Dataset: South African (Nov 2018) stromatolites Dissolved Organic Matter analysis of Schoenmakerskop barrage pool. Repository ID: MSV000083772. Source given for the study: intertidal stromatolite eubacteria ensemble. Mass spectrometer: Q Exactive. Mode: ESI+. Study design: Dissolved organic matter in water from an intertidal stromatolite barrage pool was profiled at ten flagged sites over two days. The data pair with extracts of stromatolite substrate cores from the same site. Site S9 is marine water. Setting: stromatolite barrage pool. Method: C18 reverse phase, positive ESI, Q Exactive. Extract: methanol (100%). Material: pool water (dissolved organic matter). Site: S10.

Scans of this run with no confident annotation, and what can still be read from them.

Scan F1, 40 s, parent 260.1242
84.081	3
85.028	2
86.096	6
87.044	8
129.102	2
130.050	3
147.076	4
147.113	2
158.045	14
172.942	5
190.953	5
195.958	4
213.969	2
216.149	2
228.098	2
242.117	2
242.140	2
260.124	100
Best ion formula, uncertain: C10H18N3O5+. Another ion of the same compound would help confirm this. (p = 0.80).
Fragment ions: 260.124 precursor; 228.098 C9H14N3O4+ loss of CH4O; 158.045 C6H8NO4+; 147.113 C6H15N2O2+; 147.076 C5H11N2O3+; 130.050 C5H8NO3+; 129.102 C6H13N2O+; 87.044 C4H7O2+; 86.096 C5H12N+; 85.028 C4H5O2+; 84.081 C5H10N+

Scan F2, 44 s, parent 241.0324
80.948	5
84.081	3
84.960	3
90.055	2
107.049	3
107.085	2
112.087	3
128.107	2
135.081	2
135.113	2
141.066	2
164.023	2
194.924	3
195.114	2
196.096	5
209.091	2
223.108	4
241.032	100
Low-mass fragments fit 107.049 C7H7O+, 90.055 C3H8NO2+. Formula: undetermined. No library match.

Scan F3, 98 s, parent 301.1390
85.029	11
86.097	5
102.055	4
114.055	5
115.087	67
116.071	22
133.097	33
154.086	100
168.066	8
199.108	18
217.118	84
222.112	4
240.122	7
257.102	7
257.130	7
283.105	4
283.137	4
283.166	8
Ion C13H21N2O6+, likely [M+H]+ of C13H20N2O6; structure open. (p = 0.78).
Fragment ions: 257.102 C12H17O6+ loss of CH4N2; 240.122 C12H18NO4+ loss of CH3NO2; 222.112 C12H16NO3+ loss of CH5NO3; 217.118 C9H17N2O4+ loss of C4H4O2; 199.108 C9H15N2O3+; 168.066 C8H10NO3+; 154.086 C8H12NO2+; 133.097 C5H13N2O2+; 116.071 C5H10NO2+; 115.087 C5H11N2O+; 114.055 C5H8NO2+; 86.097 C5H12N+; 85.029 C4H5O2+
